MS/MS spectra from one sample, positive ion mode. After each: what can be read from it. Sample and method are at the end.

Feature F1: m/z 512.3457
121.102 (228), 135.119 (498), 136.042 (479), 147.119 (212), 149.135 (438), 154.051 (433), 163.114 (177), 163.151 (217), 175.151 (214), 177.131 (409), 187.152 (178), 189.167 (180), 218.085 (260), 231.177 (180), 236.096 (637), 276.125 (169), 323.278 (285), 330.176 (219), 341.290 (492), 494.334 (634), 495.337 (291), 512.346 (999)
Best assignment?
Precursor loses H2O to 494.334. Fragments with one fitting formula: 121.102 C9H13+. No formula scored well. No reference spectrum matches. Elutes at 597 s.

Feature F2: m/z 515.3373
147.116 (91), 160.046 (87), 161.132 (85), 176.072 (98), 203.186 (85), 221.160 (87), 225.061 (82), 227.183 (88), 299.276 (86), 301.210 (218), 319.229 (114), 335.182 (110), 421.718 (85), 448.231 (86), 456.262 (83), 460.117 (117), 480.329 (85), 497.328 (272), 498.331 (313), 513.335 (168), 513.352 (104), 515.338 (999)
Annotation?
Precursor loses H2O to 497.328, C3H9N to 456.262. Fragments with one fitting formula: 161.132 C12H17+. No formula scored well. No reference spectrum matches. Elutes at 562 s.

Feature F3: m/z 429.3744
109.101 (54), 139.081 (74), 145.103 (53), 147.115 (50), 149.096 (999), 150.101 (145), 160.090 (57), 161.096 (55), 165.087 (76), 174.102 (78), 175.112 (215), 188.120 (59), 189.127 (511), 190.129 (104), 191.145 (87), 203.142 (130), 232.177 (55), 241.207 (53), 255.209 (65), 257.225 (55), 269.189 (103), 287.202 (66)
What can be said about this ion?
Tentative composition C29H49O2+. Estimated probability 0.57. Elutes at 552 s.

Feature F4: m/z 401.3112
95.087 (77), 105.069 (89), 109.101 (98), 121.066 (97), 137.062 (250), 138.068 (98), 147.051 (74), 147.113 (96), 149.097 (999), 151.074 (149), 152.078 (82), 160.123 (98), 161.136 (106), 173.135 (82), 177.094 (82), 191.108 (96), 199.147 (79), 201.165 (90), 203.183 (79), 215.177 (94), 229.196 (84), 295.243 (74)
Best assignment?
Fragments with one fitting formula: 149.097 C10H13O+, 121.066 C8H9O+, 109.101 C8H13+, 105.069 C8H9+. No formula scored well. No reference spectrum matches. Elutes at 574 s.

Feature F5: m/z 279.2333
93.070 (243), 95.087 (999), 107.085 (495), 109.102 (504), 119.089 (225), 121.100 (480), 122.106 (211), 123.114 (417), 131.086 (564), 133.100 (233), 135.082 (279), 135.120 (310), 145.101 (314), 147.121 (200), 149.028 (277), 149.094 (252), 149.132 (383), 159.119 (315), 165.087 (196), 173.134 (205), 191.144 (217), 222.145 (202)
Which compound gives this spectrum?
A weak lead: FA 18:3, C18H30O2, [M+H]+. Some main peaks are unassigned, so the spectrum may be mixed. Elutes at 561 s.

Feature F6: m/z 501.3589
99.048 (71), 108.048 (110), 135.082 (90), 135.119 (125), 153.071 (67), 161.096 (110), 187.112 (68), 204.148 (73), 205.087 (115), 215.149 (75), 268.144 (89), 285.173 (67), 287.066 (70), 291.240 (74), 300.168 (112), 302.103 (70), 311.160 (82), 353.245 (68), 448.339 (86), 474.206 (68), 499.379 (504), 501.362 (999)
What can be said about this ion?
No formula scored well. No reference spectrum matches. Elutes at 570 s.

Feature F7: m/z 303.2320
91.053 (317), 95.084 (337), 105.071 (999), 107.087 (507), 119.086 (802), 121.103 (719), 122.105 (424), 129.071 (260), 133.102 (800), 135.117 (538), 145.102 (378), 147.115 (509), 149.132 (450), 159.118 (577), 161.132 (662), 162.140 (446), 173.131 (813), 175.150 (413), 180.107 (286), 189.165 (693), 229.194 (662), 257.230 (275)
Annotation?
Fragments with one fitting formula: 161.132 C12H17+, 149.132 C11H17+, 145.102 C11H13+, 135.117 C10H15+, 133.102 C10H13+, 119.086 C9H11+, 107.087 C8H11+, 105.071 C8H9+. Formula candidates: C20H31O2+, score 0.84. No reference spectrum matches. Elutes at 551 s.

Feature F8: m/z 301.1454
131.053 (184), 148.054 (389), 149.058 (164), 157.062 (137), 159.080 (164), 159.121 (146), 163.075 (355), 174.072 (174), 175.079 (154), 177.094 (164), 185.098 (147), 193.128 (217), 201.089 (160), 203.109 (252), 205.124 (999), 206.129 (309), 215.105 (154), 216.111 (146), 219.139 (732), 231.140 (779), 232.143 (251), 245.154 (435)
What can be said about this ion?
Tentative composition C18H21O4+. This scan alone may not settle the call. Elutes at 602 s.

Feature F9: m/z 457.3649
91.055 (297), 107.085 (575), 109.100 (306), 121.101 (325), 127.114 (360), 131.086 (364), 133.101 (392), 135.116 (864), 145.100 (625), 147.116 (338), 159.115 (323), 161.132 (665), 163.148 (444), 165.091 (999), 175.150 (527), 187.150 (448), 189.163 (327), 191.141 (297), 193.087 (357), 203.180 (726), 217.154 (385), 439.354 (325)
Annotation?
Precursor loses H2O to 439.354. Tentative composition C30H49O3+. Estimated probability 0.88. Elutes at 544 s.

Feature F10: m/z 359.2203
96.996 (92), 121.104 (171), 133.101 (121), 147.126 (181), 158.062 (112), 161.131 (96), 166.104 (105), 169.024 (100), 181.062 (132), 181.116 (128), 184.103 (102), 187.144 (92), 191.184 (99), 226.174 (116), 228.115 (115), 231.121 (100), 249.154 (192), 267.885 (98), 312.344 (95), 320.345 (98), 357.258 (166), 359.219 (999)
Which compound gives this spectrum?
Tentative composition C20H32NaO4+. This scan alone may not settle the call. Some main peaks are unassigned, so the spectrum may be mixed. Elutes at 547 s.

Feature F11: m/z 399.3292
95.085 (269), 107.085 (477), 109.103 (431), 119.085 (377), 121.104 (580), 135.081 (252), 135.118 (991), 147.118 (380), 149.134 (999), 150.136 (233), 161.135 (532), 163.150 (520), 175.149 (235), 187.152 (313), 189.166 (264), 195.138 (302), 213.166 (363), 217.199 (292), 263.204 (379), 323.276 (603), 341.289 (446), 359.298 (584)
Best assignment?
Tentative composition C27H43O2+. This scan alone may not settle the call. Some main peaks are unassigned, so the spectrum may be mixed. Elutes at 606 s.

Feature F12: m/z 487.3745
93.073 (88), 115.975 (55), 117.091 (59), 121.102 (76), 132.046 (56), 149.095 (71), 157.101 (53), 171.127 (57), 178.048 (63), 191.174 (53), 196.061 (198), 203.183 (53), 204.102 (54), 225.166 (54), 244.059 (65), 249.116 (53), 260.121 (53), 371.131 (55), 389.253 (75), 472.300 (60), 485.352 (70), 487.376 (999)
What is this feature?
Fragments with one fitting formula: 157.101 C12H13+, 121.102 C9H13+. No formula scored well. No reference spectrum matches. Elutes at 551 s.

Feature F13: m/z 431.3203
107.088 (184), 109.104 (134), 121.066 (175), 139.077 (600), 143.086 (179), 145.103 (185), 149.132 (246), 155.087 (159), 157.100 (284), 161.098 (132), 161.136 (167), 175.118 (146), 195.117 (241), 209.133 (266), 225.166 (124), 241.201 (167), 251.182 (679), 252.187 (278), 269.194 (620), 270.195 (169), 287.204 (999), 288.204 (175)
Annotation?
Fragments with one fitting formula: 149.132 C11H17+, 143.086 C11H11+. No formula scored well. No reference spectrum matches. Elutes at 584 s.

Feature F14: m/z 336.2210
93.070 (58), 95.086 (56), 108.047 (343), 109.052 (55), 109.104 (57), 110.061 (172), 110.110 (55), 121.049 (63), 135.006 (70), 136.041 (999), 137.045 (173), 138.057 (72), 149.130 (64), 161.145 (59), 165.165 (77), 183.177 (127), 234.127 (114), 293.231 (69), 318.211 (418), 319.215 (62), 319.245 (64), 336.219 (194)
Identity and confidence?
Precursor loses H2O to 318.211. Fragments with one fitting formula: 165.165 C12H21+, 110.061 C6H8NO+, 95.086 C7H11+, 93.070 C7H9+. No formula scored well. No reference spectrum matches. Elutes at 605 s.

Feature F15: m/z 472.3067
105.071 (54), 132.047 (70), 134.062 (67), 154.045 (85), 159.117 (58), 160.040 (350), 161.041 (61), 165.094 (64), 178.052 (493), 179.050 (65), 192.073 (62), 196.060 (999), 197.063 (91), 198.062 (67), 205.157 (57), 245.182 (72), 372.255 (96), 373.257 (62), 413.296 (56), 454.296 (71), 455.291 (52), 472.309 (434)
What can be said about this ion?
Fragments with one fitting formula: 159.117 C12H15+, 105.071 C8H9+. No formula scored well. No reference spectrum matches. Elutes at 555 s.

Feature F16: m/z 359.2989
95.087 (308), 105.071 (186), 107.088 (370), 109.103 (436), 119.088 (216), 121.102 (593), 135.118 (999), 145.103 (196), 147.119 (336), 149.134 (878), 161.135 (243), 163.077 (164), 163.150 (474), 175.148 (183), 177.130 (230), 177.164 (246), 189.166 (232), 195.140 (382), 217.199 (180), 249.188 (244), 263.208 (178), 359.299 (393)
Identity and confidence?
Fragments with one fitting formula: 135.118 C10H15+, 121.102 C9H13+. No formula scored well. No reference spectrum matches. Elutes at 589 s.

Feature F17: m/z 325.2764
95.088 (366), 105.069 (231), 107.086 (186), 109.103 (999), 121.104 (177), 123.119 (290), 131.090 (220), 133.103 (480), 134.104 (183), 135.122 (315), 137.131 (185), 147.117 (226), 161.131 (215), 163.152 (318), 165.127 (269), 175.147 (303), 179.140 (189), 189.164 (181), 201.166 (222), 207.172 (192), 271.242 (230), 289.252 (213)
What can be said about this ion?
Tentative composition C20H37O3+. This scan alone may not settle the call. Some main peaks are unassigned, so the spectrum may be mixed. Elutes at 585 s.

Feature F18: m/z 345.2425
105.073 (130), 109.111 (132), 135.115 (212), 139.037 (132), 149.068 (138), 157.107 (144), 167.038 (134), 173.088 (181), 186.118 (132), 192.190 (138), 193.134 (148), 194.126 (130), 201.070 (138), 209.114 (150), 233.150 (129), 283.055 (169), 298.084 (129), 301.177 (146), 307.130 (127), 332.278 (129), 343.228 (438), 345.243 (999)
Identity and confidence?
Tentative composition C22H33O3+. Some main peaks are unassigned, so the spectrum may be mixed. Elutes at 564 s.

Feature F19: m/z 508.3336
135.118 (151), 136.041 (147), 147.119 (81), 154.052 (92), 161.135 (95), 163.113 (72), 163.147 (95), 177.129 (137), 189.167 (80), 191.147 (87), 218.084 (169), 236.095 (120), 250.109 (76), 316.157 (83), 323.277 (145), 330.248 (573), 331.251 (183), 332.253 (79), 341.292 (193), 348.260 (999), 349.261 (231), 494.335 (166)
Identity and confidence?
No formula scored well. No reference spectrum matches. Elutes at 599 s.

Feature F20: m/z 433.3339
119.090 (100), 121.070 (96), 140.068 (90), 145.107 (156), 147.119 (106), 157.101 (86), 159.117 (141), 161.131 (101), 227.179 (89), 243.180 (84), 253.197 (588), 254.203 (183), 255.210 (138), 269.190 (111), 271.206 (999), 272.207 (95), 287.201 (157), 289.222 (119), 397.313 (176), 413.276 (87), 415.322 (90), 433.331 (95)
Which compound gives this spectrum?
Precursor loses 2 H2O to 397.313. Tentative composition C27H45O4+. Elutes at 570 s.

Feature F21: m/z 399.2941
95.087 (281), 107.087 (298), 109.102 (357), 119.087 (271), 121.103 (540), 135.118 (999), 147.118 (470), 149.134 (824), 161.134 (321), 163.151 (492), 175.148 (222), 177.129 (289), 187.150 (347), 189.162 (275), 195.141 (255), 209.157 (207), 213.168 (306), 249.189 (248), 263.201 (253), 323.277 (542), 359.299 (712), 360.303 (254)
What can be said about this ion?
Fragments with one fitting formula: 135.118 C10H15+, 109.102 C8H13+. No formula scored well. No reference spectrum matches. Elutes at 604 s.

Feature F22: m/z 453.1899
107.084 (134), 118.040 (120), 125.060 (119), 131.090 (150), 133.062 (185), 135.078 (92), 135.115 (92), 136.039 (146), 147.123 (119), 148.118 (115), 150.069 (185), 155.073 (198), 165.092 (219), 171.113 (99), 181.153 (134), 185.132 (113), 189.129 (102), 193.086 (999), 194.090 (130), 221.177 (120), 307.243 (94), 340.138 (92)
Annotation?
[M+Na]+ of C24H30O7; a weak lead is C=CCc1cc(OC)c(OC(C)C(OC(C)=O)c2ccc(OC)c(OC)c2)c(OC)c1 or something close to it. Estimated probability 0.68. Elutes at 546 s.
Structure candidates for C24H30O7 [M+Na]+, most likely first: 0.43 C=CCc1cc(OC)c(OC(C)C(OC(C)=O)c2ccc(OC)c(OC)c2)c(OC)c1; 0.07 C=CCc1ccc(OC)c(OC(C)C(OC(C)=O)c2ccc(OC)c(OC)c2)c1OC; 0.50 other

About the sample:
The study covers: Homo sapiens, Rattus norvegicus
MS platform: maXis
Preparation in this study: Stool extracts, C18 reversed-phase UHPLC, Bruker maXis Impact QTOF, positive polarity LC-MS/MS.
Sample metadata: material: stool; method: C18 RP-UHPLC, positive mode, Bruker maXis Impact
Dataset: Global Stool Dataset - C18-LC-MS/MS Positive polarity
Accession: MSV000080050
